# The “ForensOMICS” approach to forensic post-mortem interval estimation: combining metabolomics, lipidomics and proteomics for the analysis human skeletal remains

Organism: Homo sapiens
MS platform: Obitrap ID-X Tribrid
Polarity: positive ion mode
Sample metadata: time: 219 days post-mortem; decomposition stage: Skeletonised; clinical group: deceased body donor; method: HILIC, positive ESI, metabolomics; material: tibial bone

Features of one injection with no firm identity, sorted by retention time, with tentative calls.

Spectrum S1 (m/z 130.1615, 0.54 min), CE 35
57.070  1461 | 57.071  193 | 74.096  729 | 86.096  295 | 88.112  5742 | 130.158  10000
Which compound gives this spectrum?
Formula: undetermined. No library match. The spectrum may be mixed.

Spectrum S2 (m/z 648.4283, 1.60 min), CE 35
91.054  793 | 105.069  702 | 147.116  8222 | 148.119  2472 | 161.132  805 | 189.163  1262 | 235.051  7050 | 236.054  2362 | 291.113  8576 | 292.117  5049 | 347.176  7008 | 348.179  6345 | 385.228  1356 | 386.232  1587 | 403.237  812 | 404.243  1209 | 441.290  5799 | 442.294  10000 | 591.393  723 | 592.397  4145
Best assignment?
Formula: undetermined. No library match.

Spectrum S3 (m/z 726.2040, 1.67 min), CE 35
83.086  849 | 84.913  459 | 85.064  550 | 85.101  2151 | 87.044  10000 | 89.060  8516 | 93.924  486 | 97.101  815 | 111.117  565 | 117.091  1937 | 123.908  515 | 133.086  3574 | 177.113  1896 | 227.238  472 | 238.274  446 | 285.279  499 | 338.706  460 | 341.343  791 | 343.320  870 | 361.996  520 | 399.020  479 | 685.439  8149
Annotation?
Formula: undetermined. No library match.

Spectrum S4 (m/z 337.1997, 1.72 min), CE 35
67.054  2061 [C5H7+] | 69.033  925 [C4H5O+] | 69.069  3530 [C5H9+] | 73.028  1182 [C3H5O2+] | 81.069  2930 [C6H9+] | 83.049  1086 [C5H7O+] | 83.085  1797 [C6H11+] | 85.064  1561 [C5H9O+] | 89.059  1923 | 91.054  1343 [C7H7+] | 93.069  2098 [C7H9+] | 95.085  2086 [C7H11+] | 107.085  1620 [C8H11+] | 109.064  1919 [C7H9O+] | 111.080  2368 [C7H11O+] | 115.079  918 | 127.075  1615 [C7H11O2+] | 133.101  3037 [C10H13+] | 149.095  10000 [C10H13O+] | 151.096  2167 [C6H15O4+] | 153.090  2842 [C9H13O2+] | 171.101  2368 [C9H15O3+]
What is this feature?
Likely formula C19H28O5 ([M+H]+, ion C19H29O5+).

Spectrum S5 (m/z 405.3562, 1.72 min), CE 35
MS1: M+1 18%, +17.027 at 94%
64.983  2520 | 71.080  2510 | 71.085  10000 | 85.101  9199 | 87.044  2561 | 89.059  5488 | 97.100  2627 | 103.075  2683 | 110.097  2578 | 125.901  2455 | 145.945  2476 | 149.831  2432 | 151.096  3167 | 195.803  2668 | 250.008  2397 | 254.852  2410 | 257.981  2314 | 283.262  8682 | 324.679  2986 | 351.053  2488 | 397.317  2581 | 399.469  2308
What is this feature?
Formula: undetermined. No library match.

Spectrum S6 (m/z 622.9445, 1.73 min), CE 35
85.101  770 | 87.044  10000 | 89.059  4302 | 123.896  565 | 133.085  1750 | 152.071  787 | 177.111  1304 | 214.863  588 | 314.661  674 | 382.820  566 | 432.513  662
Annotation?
Formula: undetermined. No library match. The spectrum may be mixed.

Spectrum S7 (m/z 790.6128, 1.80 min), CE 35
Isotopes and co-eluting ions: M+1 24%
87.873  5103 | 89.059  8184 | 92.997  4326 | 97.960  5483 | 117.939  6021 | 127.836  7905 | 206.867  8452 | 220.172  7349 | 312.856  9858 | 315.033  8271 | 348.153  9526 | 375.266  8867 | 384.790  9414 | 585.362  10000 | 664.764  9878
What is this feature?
Best ion formula, uncertain: C40H86NO13+. The selected precursor is its M+2 isotope peak.

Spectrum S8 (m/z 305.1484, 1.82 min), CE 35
69.070  423 [C5H9+] | 71.085  790 [C5H11+] | 85.101  450 [C6H13+] | 89.059  1105 | 91.054  426 [C7H7+] | 134.023  552 [C7H4NO2+] | 151.096  463 [C6H15O4+] | 158.060  503 [C10H8NO+] | 175.062  2175 [C10H9NO2+•] | 176.070  1371 [C10H10NO2+] | 188.070  412 [C11H10NO2+] | 246.899  341 | 305.149  10000 [precursor]
Which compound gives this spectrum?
Best ion formula, uncertain: C16H21N2O4+. The spectrum may be mixed.

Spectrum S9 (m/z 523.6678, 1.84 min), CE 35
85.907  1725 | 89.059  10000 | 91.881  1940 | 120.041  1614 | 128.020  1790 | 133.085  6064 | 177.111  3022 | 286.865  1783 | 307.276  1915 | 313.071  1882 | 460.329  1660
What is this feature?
Formula: undetermined. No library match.

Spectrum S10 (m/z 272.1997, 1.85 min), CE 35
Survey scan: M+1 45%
56.946  156 | 62.060  227 [C2H8NO+] | 159.067  1449 [C10H9NO+•] | 172.075  869 [C11H10NO+] | 272.200  10000 [precursor]
Annotation?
[M+H]+ of C18H25NO; best candidate, uncertain: 2-Nonylquinolin-4(1h)-One, CCCCCCCCCc1cc(=O)c2ccccc2[nH]1. Class: Quinolines and derivatives. A better scan would help confirm this.
Ranked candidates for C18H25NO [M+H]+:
  2-Nonylquinolin-4(1h)-One, CCCCCCCCCc1cc(=O)c2ccccc2[nH]1: 61%
  3-methyl-2-octyl-1H-quinolin-4-one, CCCCCCCCc1[nH]c2ccccc2c(=O)c1C: 4%
  not listed: 35%

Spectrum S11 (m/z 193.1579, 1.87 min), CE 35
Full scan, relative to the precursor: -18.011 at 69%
59.049  4539 [C3H7O+] | 67.054  7183 [C5H7+] | 71.971  3032 | 79.054  4539 [C6H7+] | 81.069  10000 [C6H9+] | 91.054  5000 [C7H7+] | 91.966  3008 | 93.069  6899 [C7H9+] | 95.085  7285 [C7H11+] | 105.069  5850 [C8H9+] | 109.101  4321 [C8H13+] | 119.085  5518 [C9H11+] | 133.101  5303 [C10H13+] | 149.121  2915 | 164.126  2939 | 175.147  9897 [C13H19+] | 180.182  3794 | 193.158  6650 [precursor]
Annotation?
Likely formula C13H20O ([M+H]+, ion C13H21O+).

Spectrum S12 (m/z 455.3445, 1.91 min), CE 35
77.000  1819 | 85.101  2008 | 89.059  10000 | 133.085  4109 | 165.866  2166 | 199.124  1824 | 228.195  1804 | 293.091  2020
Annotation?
Formula: undetermined. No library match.

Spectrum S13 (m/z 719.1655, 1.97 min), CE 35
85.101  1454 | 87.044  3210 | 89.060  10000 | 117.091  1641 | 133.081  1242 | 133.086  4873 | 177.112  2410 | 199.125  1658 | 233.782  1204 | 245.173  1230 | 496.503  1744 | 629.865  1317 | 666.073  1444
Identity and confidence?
Formula: undetermined. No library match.

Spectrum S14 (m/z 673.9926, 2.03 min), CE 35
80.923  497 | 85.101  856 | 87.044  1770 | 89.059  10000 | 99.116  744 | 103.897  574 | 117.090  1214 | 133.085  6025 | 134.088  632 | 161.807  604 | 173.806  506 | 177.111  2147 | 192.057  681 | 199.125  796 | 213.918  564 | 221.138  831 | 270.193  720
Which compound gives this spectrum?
Formula: undetermined. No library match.

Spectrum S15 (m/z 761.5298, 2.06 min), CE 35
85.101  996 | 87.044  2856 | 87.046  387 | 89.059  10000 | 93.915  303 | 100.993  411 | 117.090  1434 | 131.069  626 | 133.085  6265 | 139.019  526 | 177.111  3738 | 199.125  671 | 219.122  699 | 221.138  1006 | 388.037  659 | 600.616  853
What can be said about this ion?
Formula: undetermined. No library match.

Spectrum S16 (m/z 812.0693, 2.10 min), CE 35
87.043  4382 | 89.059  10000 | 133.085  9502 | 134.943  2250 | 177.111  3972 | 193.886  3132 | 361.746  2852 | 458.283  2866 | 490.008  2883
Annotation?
Formula: undetermined. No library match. The spectrum may be mixed.

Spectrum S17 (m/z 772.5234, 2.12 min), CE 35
87.044  2803 [C4H7O2+] | 89.059  10000 | 90.062  1644 | 133.085  5508 | 146.194  2086 | 177.111  5273 | 203.131  2297 | 211.890  2247 | 216.833  2444 | 221.136  2554 | 325.782  2605 | 448.245  2690 | 733.202  3474
Identity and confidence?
Best ion formula, uncertain: C43H76NNaO7P+. Another ion of the same compound would help confirm this.

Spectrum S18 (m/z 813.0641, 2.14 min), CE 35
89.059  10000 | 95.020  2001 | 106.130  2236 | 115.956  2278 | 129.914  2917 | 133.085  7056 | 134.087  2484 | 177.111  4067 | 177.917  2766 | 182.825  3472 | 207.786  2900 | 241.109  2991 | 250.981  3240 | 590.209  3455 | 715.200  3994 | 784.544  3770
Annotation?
Formula: undetermined. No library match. The spectrum may be mixed.

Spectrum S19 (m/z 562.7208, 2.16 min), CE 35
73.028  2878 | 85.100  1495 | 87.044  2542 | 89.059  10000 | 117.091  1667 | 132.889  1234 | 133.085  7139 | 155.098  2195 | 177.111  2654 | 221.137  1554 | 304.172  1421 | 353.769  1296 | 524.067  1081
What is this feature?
Formula: undetermined. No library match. The spectrum may be mixed.

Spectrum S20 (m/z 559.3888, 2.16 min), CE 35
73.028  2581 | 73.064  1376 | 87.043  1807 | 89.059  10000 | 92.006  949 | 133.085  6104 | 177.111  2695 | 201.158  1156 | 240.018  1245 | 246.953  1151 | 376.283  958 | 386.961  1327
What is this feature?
Formula: undetermined. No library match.

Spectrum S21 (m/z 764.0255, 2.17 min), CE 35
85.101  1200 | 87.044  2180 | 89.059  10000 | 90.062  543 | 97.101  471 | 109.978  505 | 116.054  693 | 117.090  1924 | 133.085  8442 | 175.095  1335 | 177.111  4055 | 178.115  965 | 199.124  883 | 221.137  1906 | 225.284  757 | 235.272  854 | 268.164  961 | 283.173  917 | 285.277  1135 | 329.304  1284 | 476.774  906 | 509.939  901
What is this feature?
Formula: undetermined. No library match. The spectrum may be mixed.

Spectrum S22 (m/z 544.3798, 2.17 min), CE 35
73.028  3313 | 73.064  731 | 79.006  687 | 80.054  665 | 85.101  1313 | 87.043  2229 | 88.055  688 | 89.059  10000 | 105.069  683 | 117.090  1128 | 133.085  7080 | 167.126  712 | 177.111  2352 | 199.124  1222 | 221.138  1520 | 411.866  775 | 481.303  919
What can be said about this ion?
Formula: undetermined. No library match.
